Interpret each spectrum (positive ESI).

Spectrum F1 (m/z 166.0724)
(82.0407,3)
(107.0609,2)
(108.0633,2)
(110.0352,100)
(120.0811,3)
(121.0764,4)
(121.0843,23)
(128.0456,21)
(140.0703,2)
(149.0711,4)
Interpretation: Ion C6H8N5O+, likely [M+H]+ of C6H7N5O; structure open. A better scan would help confirm this. Retention time: 406 s.
Assigned peaks: 110.0352 = C4H4N3O+ loss of C2H4N2

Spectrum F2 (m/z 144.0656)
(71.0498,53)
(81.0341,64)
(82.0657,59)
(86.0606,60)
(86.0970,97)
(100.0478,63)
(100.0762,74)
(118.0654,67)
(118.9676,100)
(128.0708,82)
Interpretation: The ion is C6H10NO3+. Retention time: 414 s.

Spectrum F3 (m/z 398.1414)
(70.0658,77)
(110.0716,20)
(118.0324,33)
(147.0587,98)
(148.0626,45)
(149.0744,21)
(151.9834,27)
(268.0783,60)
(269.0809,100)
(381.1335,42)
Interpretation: By mass alone: 110.0716 C5H8N3+. Commonly read as 110.0716 (histidine immonium), though other structures fit. Retention time: 436 s.

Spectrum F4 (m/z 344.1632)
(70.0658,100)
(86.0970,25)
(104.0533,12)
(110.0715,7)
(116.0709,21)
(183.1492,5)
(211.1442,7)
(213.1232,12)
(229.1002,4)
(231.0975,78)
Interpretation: Tentatively Met-Pro-Pro, CSCCC(N)C(=O)N1CCCC1C(=O)N1CCCC1C(=O)O or a related isomer (C15H25N3O4S, [M+H]+). Likely class: Polypeptides. Retention time: 416 s.
Ranked candidates for C15H25N3O4S [M+H]+: Met-Pro-Pro, CSCCC(N)C(=O)N1CCCC1C(=O)N1CCCC1C(=O)O (61%); something else (39%)
Assigned peaks: 229.1002 = C10H17N2O2S+; 213.1232 = C10H17N2O3+; 211.1442 = C11H19N2O2+; 183.1492 = C10H19N2O+; 116.0709 = C5H10NO2+; 110.0715 = C5H8N3+; 104.0533 = C4H10NS+; 86.0970 = C5H12N+; 70.0658 = C4H8N+

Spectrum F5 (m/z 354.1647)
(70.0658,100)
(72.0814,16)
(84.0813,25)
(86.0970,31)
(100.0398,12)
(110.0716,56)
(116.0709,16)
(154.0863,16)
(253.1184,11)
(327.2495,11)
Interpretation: By mass alone: 154.0863 C8H12NO2+, 116.0709 C5H10NO2+, 110.0716 C5H8N3+, 100.0398 C4H6NO2+, 86.0970 C5H12N+, 84.0813 C5H10N+. Commonly read as 110.0716 (histidine immonium), 86.0970 (leucine or isoleucine immonium), 84.0813 (lysine or pipecolate immonium), though other structures fit. Retention time: 435 s.

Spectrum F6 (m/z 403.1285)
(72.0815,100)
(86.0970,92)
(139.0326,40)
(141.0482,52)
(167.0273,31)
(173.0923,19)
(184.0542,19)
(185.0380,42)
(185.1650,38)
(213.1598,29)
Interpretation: By mass alone: 173.0923 C7H13N2O3+, 86.0970 C5H12N+. Commonly read as 86.0970 (leucine or isoleucine immonium), though other structures fit. Retention time: 419 s.

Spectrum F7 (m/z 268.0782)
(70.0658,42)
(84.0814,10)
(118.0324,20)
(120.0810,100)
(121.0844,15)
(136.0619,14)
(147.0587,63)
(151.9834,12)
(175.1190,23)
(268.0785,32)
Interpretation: By mass alone: 136.0619 C5H6N5+, 84.0814 C5H10N+. Retention time: 438 s.

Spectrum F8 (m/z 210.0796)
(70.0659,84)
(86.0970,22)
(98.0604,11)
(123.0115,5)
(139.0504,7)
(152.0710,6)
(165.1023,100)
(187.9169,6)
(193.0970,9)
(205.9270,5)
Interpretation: Tentative composition C7H16NO4S+. A better scan would help confirm this. Retention time: 410 s.
Assigned peaks: 123.0115 = C3H7O3S+ loss of C4H9NO; 98.0604 = C5H8NO+; 86.0970 = C5H12N+; 70.0659 = C4H8N+

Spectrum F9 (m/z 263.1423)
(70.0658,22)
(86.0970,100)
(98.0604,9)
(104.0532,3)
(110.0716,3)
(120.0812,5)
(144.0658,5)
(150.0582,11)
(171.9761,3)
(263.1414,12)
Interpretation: Ion C11H23N2O3S+, likely [M+H]+ of C11H22N2O3S; structure open. Likely class: Carboxylic acids and derivatives. Retention time: 401 s.
Ranked candidates for C11H22N2O3S [M+H]+: Leu-met, CSCCC(NC(=O)C(N)CC(C)C)C(=O)O (17%); H-Ile-Met-OH, CCC(C)C(N)C(=O)NC(CCSC)C(=O)O (7%); something else (76%)
Assigned peaks: 263.1414 = C11H23N2O3S+ (precursor); 150.0582 = C5H12NO2S+; 144.0658 = C6H10NO3+; 120.0812 = C8H10N+; 98.0604 = C5H8NO+; 86.0970 = C5H12N+; 70.0658 = C4H8N+

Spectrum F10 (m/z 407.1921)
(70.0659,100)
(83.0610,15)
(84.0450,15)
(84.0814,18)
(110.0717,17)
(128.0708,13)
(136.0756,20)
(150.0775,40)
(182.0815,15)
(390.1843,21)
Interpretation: Tentatively Gln-Pro-Tyr, NC(=O)CCC(N)C(=O)N1CCCC1C(=O)NC(Cc1ccc(O)cc1)C(=O)O or a related isomer (C19H26N4O6, [M+H]+). Retention time: 433 s.
Ranked candidates for C19H26N4O6 [M+H]+: Gln-Pro-Tyr, NC(=O)CCC(N)C(=O)N1CCCC1C(=O)NC(Cc1ccc(O)cc1)C(=O)O (20%); something else (80%)
Assigned peaks: 182.0815 = C9H12NO3+; 136.0756 = C8H10NO+; 128.0708 = C6H10NO2+; 110.0717 = C5H8N3+; 84.0814 = C5H10N+; 84.0450 = C4H6NO+; 83.0610 = C4H7N2+; 70.0659 = C4H8N+

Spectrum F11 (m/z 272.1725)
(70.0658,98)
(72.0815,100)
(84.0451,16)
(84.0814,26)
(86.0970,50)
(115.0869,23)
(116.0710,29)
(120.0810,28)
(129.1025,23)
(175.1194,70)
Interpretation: Tentative composition C11H22N5O3+. Retention time: 432 s.
Assigned peaks: 175.1194 = C6H15N4O2+ loss of C5H7NO; 129.1025 = C6H13N2O+; 120.0810 = C8H10N+; 116.0710 = C5H10NO2+; 115.0869 = C5H11N2O+; 86.0970 = C5H12N+; 84.0814 = C5H10N+; 84.0451 = C4H6NO+; 72.0815 = C4H10N+; 70.0658 = C4H8N+

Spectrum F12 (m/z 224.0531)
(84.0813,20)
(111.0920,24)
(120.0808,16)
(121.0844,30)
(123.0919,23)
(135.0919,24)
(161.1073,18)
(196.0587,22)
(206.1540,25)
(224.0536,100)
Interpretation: The ion is C8H11NNaO5+. This ion alone may not settle the call. Retention time: 418 s.

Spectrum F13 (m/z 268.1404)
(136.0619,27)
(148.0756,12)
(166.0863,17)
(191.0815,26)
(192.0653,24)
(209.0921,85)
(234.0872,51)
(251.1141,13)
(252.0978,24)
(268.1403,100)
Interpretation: Candidate ion formulas, none certain: C11H18N5O3+ (score 0.90, explains 77%). The first would be C11H17N5O3 as [M+H]+. Under C11H18N5O3+: fragment formulas: 251.1141 C11H15N4O3+, 209.0921 C10H13N2O3+, 191.0815 C10H11N2O2+, 166.0863 C9H12NO2+, 148.0756 C9H10NO+, 136.0619 C5H6N5+. Precursor loses NH3 to 251.1141. Retention time: 422 s.

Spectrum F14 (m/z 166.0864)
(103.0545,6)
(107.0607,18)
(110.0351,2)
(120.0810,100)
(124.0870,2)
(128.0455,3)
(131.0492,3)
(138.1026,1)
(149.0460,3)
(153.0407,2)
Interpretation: Likely Phenylalanine, NC(Cc1ccccc1)C(=O)O or a close isomer (C9H11NO2, [M+H]+). Likely class: Carboxylic acids and derivatives. Retention time: 404 s.
Ranked candidates for C9H11NO2 [M+H]+: Phenylalanine, NC(Cc1ccccc1)C(=O)O (46%); something else (54%)
Assigned peaks: 120.0810 = C8H10N+ loss of CH2O2; 103.0545 = C8H7+ loss of CH5NO2

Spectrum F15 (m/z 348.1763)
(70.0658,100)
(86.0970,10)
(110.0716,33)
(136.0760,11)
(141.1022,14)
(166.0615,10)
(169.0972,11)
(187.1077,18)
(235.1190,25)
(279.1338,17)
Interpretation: Tentative composition C14H26N3O7+. A better scan would help confirm this. Retention time: 434 s.
Assigned peaks: 187.1077 = C8H15N2O3+; 169.0972 = C8H13N2O2+; 166.0615 = C7H8N3O2+; 141.1022 = C7H13N2O+; 136.0760 = C8H10NO+; 110.0716 = C5H8N3+; 86.0970 = C5H12N+; 70.0658 = C4H8N+

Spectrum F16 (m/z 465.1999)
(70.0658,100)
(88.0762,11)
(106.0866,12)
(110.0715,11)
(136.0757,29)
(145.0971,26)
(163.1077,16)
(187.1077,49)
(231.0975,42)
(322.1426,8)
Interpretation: By mass alone: 163.1077 C6H15N2O3+, 145.0971 C6H13N2O2+, 136.0757 C8H10NO+, 110.0715 C5H8N3+, 106.0866 C4H12NO2+, 88.0762 C4H10NO+. Commonly read as 136.0757 (tyrosine immonium), though other structures fit. Retention time: 441 s.

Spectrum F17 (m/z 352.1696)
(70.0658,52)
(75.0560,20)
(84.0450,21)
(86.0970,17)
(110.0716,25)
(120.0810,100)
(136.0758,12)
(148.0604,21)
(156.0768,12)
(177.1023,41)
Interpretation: By mass alone: 156.0768 C6H10N3O2+, 148.0604 C5H10NO4+, 136.0758 C8H10NO+, 120.0810 C8H10N+, 110.0716 C5H8N3+, 86.0970 C5H12N+, 84.0450 C4H6NO+. Commonly read as 120.0810 (phenylalanine immonium), 110.0716 (histidine immonium), 86.0970 (leucine or isoleucine immonium), though other structures fit. Retention time: 437 s.

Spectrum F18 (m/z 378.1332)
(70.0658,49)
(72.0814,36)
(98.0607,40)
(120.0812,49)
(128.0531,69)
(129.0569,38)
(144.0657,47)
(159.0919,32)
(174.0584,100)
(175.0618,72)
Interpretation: Tentative composition C14H24N3O7S+. Retention time: 429 s.
Assigned peaks: 174.0584 = C7H12NO2S+; 159.0919 = C10H11N2+; 144.0657 = C6H10NO3+; 129.0569 = C9H7N+•; 128.0531 = C6H10NS+; 120.0812 = C8H10N+; 98.0607 = C5H8NO+; 72.0814 = C4H10N+; 70.0658 = C4H8N+

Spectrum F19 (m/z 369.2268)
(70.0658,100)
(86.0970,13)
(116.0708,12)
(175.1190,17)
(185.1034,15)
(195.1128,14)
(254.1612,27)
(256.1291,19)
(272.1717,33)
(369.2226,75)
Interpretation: By mass alone: 116.0708 C5H10NO2+, 86.0970 C5H12N+. Retention time: 437 s.

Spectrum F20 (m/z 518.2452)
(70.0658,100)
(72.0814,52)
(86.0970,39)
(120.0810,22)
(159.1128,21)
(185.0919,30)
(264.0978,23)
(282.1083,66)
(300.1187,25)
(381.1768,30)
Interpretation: Tentative composition C21H36N5O10+. A better scan would help confirm this. Retention time: 442 s.
Assigned peaks: 300.1187 = C12H18N3O6+; 282.1083 = C12H16N3O5+; 264.0978 = C12H14N3O4+; 185.0919 = C8H13N2O3+; 159.1128 = C7H15N2O2+; 120.0810 = C8H10N+; 86.0970 = C5H12N+; 72.0814 = C4H10N+; 70.0658 = C4H8N+

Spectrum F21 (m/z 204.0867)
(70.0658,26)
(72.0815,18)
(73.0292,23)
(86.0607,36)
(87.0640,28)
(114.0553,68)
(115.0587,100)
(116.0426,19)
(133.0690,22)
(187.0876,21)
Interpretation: The ion is C8H14NO5+. A better scan would help confirm this. Retention time: 412 s.

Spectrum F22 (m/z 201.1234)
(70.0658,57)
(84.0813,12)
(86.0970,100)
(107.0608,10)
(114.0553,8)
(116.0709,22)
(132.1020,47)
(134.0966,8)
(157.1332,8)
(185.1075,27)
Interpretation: Ion C9H17N2O3+, likely [M+H]+ of C9H16N2O3; structure open. Retention time: 440 s.
Assigned peaks: 157.1332 = C8H17N2O+ loss of CO2; 132.1020 = C6H14NO2+ loss of C3H3NO; 116.0709 = C5H10NO2+ loss of C4H7NO; 114.0553 = C5H8NO2+ loss of C4H9NO; 107.0608 = C6H7N2+ loss of C3H10O3; 86.0970 = C5H12N+; 84.0813 = C5H10N+; 70.0658 = C4H8N+

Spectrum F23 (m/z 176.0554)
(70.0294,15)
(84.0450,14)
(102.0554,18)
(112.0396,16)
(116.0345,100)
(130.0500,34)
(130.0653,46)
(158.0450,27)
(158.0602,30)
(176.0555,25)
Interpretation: Ion C6H10NO5+, likely [M+H]+ of C6H9NO5; structure open. Likely class: Carboxylic acids and derivatives. Retention time: 428 s.
Ranked candidates for C6H9NO5 [M+H]+: 3-hydroxy-2-(2-oxopropanoylamino)propanoic acid, CC(=O)C(=O)NC(CO)C(=O)O (29%); 2-(2-oxoethylamino)butanedioic acid, O=CCNC(CC(=O)O)C(=O)O (29%); something else (42%)
Assigned peaks: 176.0555 = C6H10NO5+ (precursor); 158.0450 = C6H8NO4+ loss of H2O; 130.0500 = C5H8NO3+ loss of CH2O2; 116.0345 = C4H6NO3+ loss of C2H4O2; 112.0396 = C5H6NO2+ loss of CH2O2 + H2O; 102.0554 = C4H8NO2+ loss of C2H2O3; 84.0450 = C4H6NO+ loss of C2H4O4; 70.0294 = C3H4NO+

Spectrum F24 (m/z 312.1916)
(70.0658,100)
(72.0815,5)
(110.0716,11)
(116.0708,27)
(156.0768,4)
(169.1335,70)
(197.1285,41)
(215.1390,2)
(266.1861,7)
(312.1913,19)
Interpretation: Tentatively Pro-Val-Pro, CC(C)C(NC(=O)C1CCCN1)C(=O)N1CCCC1C(=O)O or a related isomer (C15H25N3O4, [M+H]+). Likely class: Carboxylic acids and derivatives. Retention time: 402 s.
Ranked candidates for C15H25N3O4 [M+H]+: Pro-Val-Pro, CC(C)C(NC(=O)C1CCCN1)C(=O)N1CCCC1C(=O)O (63%); Val-pro-pro, CC(C)C(N)C(=O)N1CCCC1C(=O)N1CCCC1C(=O)O (6%); something else (31%)
Assigned peaks: 312.1913 = C15H26N3O4+ (precursor); 266.1861 = C14H24N3O2+ loss of CH2O2; 197.1285 = C10H17N2O2+; 169.1335 = C9H17N2O+; 116.0708 = C5H10NO2+; 110.0716 = C5H8N3+; 72.0815 = C4H10N+; 70.0658 = C4H8N+

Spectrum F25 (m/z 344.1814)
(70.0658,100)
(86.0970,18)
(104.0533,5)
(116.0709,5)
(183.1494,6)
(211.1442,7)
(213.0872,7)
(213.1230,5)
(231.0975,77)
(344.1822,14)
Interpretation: Tentatively Ile-Pro-Asp, CCC(C)C(N)C(=O)N1CCCC1C(=O)NC(CC(=O)O)C(=O)O or a related isomer (C15H25N3O6, [M+H]+). Retention time: 402 s.
Ranked candidates for C15H25N3O6 [M+H]+: Leu-Pro-Asp, CC(C)CC(N)C(=O)N1CCCC1C(=O)NC(CC(=O)O)C(=O)O (28%); Ile-Pro-Asp, CCC(C)C(N)C(=O)N1CCCC1C(=O)NC(CC(=O)O)C(=O)O (9%); something else (63%)
Assigned peaks: 344.1822 = C15H26N3O6+ (precursor); 231.0975 = C9H15N2O5+; 213.1230 = C10H17N2O3+; 213.0872 = C9H13N2O4+; 211.1442 = C11H19N2O2+; 183.1494 = C10H19N2O+; 116.0709 = C5H10NO2+; 86.0970 = C5H12N+; 70.0658 = C4H8N+

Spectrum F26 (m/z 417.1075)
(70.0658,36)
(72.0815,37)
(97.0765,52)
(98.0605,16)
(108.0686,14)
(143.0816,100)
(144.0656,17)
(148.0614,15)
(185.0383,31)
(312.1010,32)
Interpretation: Tentatively O-Carbamoyl-deacetylcephalosporin C, NC(=O)OCC1=C(C(=O)O)N2C(=O)C(NC(=O)CCCC(N)C(=O)O)C2SC1 or a related isomer (C15H20N4O8S, [M+H]+). Retention time: 416 s.
Ranked candidates for C15H20N4O8S [M+H]+: O-Carbamoyl-deacetylcephalosporin C, NC(=O)OCC1=C(C(=O)O)N2C(=O)C(NC(=O)CCCC(N)C(=O)O)C2SC1 (42%); something else (58%)
Assigned peaks: 312.1010 = C13H18N3O4S+; 148.0614 = C5H10NO4+; 144.0656 = C6H10NO3+; 143.0816 = C6H11N2O2+; 108.0686 = C6H8N2+•; 98.0605 = C5H8NO+; 97.0765 = C5H9N2+; 72.0815 = C4H10N+; 70.0658 = C4H8N+

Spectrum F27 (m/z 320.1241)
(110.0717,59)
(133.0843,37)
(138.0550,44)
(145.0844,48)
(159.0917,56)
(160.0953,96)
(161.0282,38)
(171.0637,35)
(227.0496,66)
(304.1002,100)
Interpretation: The ion is C15H18N3O5+. Likely class: Carboxylic acids and derivatives. Retention time: 409 s.
Assigned peaks: 171.0637 = C6H9N3O3+•; 159.0917 = C10H11N2+; 138.0550 = C7H8NO2+; 110.0717 = C5H8N3+

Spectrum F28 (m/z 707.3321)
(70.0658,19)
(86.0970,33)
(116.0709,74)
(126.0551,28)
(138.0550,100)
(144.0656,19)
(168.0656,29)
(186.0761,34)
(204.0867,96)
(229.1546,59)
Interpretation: Ion C30H51N4O15+, likely [M+H]+ of C30H50N4O15; structure open. Retention time: 442 s.
Assigned peaks: 229.1546 = C11H21N2O3+; 204.0867 = C8H14NO5+; 186.0761 = C8H12NO4+; 168.0656 = C8H10NO3+; 144.0656 = C6H10NO3+; 138.0550 = C7H8NO2+; 126.0551 = C6H8NO2+; 116.0709 = C5H10NO2+; 86.0970 = C5H12N+; 70.0658 = C4H8N+

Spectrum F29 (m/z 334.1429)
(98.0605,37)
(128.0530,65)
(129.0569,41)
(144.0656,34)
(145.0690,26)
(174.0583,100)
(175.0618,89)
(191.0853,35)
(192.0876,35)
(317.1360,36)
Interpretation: Ion C12H21N4O7+, likely [M+H]+ of C12H20N4O7; structure open. The selected precursor is its M+1 isotope peak. Retention time: 414 s.

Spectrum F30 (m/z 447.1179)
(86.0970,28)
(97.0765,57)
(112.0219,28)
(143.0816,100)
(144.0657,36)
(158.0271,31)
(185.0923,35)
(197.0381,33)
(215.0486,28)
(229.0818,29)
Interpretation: Tentatively Cephamycin C, COC1(NC(=O)CCCC(N)C(=O)O)C(=O)N2C(C(=O)O)=C(COC(N)=O)CSC21 (C16H22N4O9S, [M+H]+). Retention time: 416 s.
Ranked candidates for C16H22N4O9S [M+H]+: Cephamycin C, COC1(NC(=O)CCCC(N)C(=O)O)C(=O)N2C(C(=O)O)=C(COC(N)=O)CSC21 (66%); something else (34%)
Assigned peaks: 229.0818 = C9H13N2O5+; 185.0923 = C8H13N2O3+; 158.0271 = C6H8NO2S+; 144.0657 = C6H10NO3+; 143.0816 = C6H11N2O2+; 112.0219 = C5H6NS+; 97.0765 = C5H9N2+; 86.0970 = C5H12N+

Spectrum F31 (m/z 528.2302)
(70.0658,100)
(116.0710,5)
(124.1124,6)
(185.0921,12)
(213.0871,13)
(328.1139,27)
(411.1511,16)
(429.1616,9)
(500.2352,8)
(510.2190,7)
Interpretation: Ion C22H34N5O10+, likely [M+H]+ of C22H33N5O10; structure open. Retention time: 438 s.
Assigned peaks: 510.2190 = C22H32N5O9+ loss of H2O; 500.2352 = C21H34N5O9+ loss of CO; 429.1616 = C17H25N4O9+ loss of C5H9NO; 411.1511 = C17H23N4O8+; 328.1139 = C13H18N3O7+; 213.0871 = C9H13N2O4+; 185.0921 = C8H13N2O3+; 124.1124 = C8H14N+; 116.0710 = C5H10NO2+; 70.0658 = C4H8N+

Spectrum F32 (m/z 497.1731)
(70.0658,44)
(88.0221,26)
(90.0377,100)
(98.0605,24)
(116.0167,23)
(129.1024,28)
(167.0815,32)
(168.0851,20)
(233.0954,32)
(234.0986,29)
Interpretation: By mass alone: 167.0815 C8H11N2O2+, 129.1024 C6H13N2O+, 98.0605 C5H8NO+. Retention time: 442 s.

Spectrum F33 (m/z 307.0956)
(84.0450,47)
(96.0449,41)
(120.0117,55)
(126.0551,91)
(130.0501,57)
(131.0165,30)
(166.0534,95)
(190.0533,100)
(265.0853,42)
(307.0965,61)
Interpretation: Ion C11H19N2O6S+, likely [M+H]+ of C11H18N2O6S; structure open. Likely class: Carboxylic acids and derivatives. Retention time: 407 s.
Assigned peaks: 307.0965 = C11H19N2O6S+ (precursor); 265.0853 = C9H17N2O5S+ loss of C2H2O; 190.0533 = C7H12NO3S+; 166.0534 = C5H12NO3S+; 131.0165 = C5H7O2S+; 130.0501 = C5H8NO3+; 126.0551 = C6H8NO2+; 120.0117 = C3H6NO2S+; 96.0449 = C5H6NO+; 84.0450 = C4H6NO+

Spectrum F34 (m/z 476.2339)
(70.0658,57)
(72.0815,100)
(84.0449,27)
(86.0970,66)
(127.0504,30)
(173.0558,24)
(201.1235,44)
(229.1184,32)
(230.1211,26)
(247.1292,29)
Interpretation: Ion C19H34N5O9+, likely [M+H]+ of C19H33N5O9; structure open. A better scan would help confirm this. Retention time: 441 s.
Assigned peaks: 247.1292 = C10H19N2O5+; 229.1184 = C10H17N2O4+; 201.1235 = C9H17N2O3+; 173.0558 = C6H9N2O4+; 127.0504 = C5H7N2O2+; 86.0970 = C5H12N+; 84.0449 = C4H6NO+; 72.0815 = C4H10N+; 70.0658 = C4H8N+

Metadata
Sample origin: Streptomyces clavuligerus
Mass spectrometer: Q Exactive
Genotype: nocE overexpression
Extract: methanol
Study: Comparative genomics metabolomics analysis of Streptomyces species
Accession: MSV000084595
